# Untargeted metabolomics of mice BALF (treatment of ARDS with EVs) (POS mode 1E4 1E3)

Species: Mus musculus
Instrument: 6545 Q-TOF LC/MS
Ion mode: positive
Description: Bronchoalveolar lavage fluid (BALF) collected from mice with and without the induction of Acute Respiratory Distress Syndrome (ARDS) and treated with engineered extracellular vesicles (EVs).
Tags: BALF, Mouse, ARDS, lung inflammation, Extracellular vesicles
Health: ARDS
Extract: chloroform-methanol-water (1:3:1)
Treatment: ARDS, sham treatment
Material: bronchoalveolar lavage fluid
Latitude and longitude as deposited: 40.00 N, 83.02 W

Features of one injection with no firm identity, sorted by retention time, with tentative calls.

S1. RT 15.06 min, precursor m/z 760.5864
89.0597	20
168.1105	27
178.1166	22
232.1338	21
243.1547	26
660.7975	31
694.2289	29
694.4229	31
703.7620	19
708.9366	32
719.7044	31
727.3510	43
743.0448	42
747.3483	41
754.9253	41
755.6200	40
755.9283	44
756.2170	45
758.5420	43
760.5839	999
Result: Tentative composition C42H83NO8P+.

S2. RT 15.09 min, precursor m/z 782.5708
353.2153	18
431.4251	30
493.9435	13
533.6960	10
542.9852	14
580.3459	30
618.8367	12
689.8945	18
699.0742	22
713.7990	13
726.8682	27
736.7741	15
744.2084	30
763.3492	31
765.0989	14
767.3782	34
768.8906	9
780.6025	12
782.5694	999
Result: Ion formula C42H82NNaO8P+; adduct and structure open. A better scan would help confirm this.

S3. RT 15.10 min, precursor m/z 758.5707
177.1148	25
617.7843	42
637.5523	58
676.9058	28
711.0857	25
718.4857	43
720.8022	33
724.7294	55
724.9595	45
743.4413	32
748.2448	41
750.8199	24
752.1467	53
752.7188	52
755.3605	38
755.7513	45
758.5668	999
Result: Tentative composition C42H81NO8P+.

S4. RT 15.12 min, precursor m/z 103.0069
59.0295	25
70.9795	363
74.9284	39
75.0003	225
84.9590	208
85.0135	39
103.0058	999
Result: Reads as inorganic or metal-containing ion. Estimated probability 0.80.

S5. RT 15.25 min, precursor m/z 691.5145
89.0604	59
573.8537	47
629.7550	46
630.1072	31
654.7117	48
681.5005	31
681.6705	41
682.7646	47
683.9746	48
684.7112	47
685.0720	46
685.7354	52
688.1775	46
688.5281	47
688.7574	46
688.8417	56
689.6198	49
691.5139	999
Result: Reads as inorganic or metal-containing ion. Estimated probability 0.65.

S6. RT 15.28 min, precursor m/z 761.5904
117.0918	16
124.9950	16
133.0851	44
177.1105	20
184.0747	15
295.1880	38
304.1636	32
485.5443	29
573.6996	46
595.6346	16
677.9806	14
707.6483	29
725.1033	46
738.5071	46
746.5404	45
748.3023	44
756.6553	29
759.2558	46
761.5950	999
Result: Tentative composition C42H83NO8P+. What was isolated is the M+1 isotope of that ion.

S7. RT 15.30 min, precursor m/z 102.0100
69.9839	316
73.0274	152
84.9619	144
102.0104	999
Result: Reads as inorganic or metal-containing ion. Estimated probability 0.80.

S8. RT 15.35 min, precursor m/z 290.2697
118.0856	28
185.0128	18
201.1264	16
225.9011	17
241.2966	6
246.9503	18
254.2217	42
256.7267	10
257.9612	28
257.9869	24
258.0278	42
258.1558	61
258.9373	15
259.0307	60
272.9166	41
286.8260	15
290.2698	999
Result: Tentative composition C16H36NO3+. A better scan would help confirm this.

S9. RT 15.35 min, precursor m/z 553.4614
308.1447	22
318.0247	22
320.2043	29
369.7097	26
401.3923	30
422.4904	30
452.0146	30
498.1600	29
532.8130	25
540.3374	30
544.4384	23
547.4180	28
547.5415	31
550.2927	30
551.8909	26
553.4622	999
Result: Tentative composition C35H62NaO3+. Another ion of the same compound would help confirm this.

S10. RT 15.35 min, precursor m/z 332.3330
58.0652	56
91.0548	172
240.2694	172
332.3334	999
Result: [M]+ of C23H42N; probably Benzyl-dimethyl-tetradecylammonium, CCCCCCCCCCCCCC[N+](C)(C)Cc1ccccc1 or a near isomer. Likely class: Benzene and substituted derivatives. Estimated probability 0.71.
Peaks: 58.0652: C3H8N+; 91.0548: C7H7+; 240.2694: C16H34N+ loss of C7H8; 332.3334: C23H42N+ (precursor)
Ranked candidates for C23H42N [M]+: Benzyl-dimethyl-tetradecylammonium, CCCCCCCCCCCCCC[N+](C)(C)Cc1ccccc1: 0.71; something else: 0.29

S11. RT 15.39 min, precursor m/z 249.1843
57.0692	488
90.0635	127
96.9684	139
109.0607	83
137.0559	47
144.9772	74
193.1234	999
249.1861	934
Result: Likely 3',5'-Bis(tert-butyl)-4'-hydroxyacetophenone, CC(=O)c1cc(C(C)(C)C)c(O)c(C(C)(C)C)c1 (C16H24O2, [M+H]+). Estimated probability 0.74.
Peaks: 57.0692: C4H9+ (*C(C)(C)C); 193.1234: C12H17O2+ (*c1cc(C(C)=O)cc(C(C)(C)C)c1O); 249.1861: C16H25O2+ (precursor)
Ranked candidates for C16H24O2 [M+H]+: 3',5'-Bis(tert-butyl)-4'-hydroxyacetophenone, CC(=O)c1cc(C(C)(C)C)c(O)c(C(C)(C)C)c1: 0.74; 1-(3,5-ditert-butyl-2-hydroxyphenyl)ethanone, CC(=O)c1cc(C(C)(C)C)cc(C(C)(C)C)c1O: 0.03; 7-tert-butyl-2,2,8-trimethyl-3,4-dihydrochromen-6-ol, Cc1c2c(cc(O)c1C(C)(C)C)CCC(C)(C)O2: 0.03; something else: 0.20

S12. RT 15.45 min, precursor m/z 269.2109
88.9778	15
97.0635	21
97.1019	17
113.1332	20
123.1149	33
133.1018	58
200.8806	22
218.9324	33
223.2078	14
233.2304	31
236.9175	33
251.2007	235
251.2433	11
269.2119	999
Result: Tentative composition C16H29O3+. A better scan would help confirm this. Estimated probability 0.84.
Peaks: 97.1019: C7H13+; 113.1332: C8H17+; 133.1018: C10H13+; 251.2007: C16H27O2+ loss of H2O; 269.2119: C16H29O3+ (precursor)

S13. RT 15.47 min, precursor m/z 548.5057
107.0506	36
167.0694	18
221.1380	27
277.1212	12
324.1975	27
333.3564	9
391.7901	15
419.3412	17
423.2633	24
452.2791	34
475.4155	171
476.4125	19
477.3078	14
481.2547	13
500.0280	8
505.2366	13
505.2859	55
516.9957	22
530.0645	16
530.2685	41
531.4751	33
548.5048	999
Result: Ion formula C35H66NO3+; adduct and structure open. A better scan would help confirm this.

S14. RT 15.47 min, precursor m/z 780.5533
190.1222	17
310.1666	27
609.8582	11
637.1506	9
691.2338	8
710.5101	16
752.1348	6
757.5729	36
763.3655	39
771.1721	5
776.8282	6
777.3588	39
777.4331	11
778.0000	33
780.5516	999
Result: Ion formula C42H80NNaO8P+; adduct and structure open. A better scan would help confirm this.

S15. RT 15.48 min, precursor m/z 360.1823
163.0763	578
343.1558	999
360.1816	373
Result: [M+NH4]+ of C20H22O5; a weak lead is Di(propylene glycol) dibenzoate, CC(COCC(C)OC(=O)c1ccccc1)OC(=O)c1ccccc1 or something close to it. Estimated probability 0.56.
Peaks: 163.0763: C10H11O2+; 343.1558: C20H23O5+ loss of NH3; 360.1816: C20H26NO5+ (precursor)
Ranked candidates for C20H22O5 [M+NH4]+: Di(propylene glycol) dibenzoate, CC(COCC(C)OC(=O)c1ccccc1)OC(=O)c1ccccc1: 0.39; 3-(3-benzoyloxypropoxy)propyl benzoate, O=C(OCCCOCCCOC(=O)c1ccccc1)c1ccccc1: 0.08; 2-(2-benzoyloxypropoxy)propyl benzoate, CC(COC(=O)c1ccccc1)OCC(C)OC(=O)c1ccccc1: 0.04; 2-(1-benzoyloxypropan-2-yloxy)propyl benzoate, CC(COC(=O)c1ccccc1)OC(C)COC(=O)c1ccccc1: 0.03; something else: 0.46

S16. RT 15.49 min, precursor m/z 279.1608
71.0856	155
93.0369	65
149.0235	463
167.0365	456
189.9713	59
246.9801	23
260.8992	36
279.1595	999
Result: C16H23O4+; most likely C16H22O4 as [M+H]+. No structure assigned. Likely class: Benzene and substituted derivatives. A better scan would help confirm this. Estimated probability 0.93.
Peaks: 71.0856: C5H11+; 149.0235: C8H5O3+; 279.1595: C16H23O4+ (precursor)
Ranked candidates for C16H22O4 [M+H]+: Dibutyl phthalate, CCCCOC(=O)c1ccccc1C(=O)OCCCC: 0.30; Diisobutyl phthalate, CC(C)COC(=O)c1ccccc1C(=O)OCC(C)C: 0.14; something else: 0.56

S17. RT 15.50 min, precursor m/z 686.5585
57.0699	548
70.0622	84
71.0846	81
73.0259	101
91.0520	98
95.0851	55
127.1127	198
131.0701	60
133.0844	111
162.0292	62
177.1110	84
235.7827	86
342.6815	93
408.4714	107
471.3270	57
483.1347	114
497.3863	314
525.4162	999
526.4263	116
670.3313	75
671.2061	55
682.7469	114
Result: Tentative composition C39H76NO8+. Estimated probability 0.80.
Peaks: 57.0699: C4H9+; 95.0851: C7H11+; 127.1127: C8H15O+; 131.0701: C6H11O3+; 497.3863: C29H53O6+; 525.4162: C31H57O6+

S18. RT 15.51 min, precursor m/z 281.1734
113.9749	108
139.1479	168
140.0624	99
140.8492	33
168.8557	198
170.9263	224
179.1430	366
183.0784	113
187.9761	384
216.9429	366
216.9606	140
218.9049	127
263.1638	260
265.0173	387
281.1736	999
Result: Tentative composition C14H26NaO4+. A better scan would help confirm this.

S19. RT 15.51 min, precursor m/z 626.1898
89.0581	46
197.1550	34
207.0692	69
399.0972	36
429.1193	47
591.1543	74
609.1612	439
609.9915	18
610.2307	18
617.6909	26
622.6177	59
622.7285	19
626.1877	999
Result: C31H32NO13+; most likely C31H28O13 as [M+NH4]+. No structure assigned. A better scan would help confirm this. Estimated probability 0.87.
Peaks: 429.1193: C22H21O9+; 609.1612: C31H29O13+ loss of NH3; 626.1877: C31H32NO13+ (precursor)
Ranked candidates for C31H28O13 [M+NH4]+: COC(=O)c1ccc(C(=O)OCCOC(=O)c2ccc(C(=O)OCCOC(=O)c3ccc(C(=O)OCCO)cc3)cc2)cc1 (in silico): 0.12; something else: 0.88

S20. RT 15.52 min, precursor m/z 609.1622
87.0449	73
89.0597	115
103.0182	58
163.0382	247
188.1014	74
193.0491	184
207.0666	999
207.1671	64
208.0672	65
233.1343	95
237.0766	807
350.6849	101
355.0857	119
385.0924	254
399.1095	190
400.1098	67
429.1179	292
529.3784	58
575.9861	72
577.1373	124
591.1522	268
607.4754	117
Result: C31H29O13+; most likely C31H28O13 as [M+H]+. No structure assigned. Estimated probability 0.92.
Peaks: 87.0449: C4H7O2+; 89.0597: C4H9O2+; 163.0382: C9H7O3+; 193.0491: C10H9O4+; 237.0766: C12H13O5+; 355.0857: C12H19O12+; 385.0924: C20H17O8+; 399.1095: C21H19O8+; 429.1179: C22H21O9+; 577.1373: C30H25O12+ loss of CH4O; 591.1522: C31H27O12+ loss of H2O

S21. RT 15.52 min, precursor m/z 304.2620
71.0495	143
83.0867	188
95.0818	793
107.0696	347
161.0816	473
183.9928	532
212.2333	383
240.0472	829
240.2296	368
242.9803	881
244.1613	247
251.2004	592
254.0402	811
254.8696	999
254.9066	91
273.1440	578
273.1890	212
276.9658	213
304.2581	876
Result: Unassigned.

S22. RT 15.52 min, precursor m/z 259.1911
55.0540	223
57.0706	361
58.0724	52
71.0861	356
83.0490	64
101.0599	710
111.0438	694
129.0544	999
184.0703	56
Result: [M+H]+ of C14H26O4; probably Mono(2-ethylhexyl) adipate, CCCCC(CC)COC(=O)CCCCC(=O)O or a near isomer. Likely class: Fatty Acyls. Estimated probability 0.81.
Peaks: 55.0540: C4H7+; 57.0706: C4H9+; 71.0861: C5H11+; 83.0490: C5H7O+; 101.0599: C5H9O2+; 111.0438: C6H7O2+; 129.0544: C6H9O3+
Ranked candidates for C14H26O4 [M+H]+: Mono(2-ethylhexyl) adipate, CCCCC(CC)COC(=O)CCCCC(=O)O: 0.39; Diisobutyl adipate, CC(C)COC(=O)CCCCC(=O)OCC(C)C: 0.04; something else: 0.57
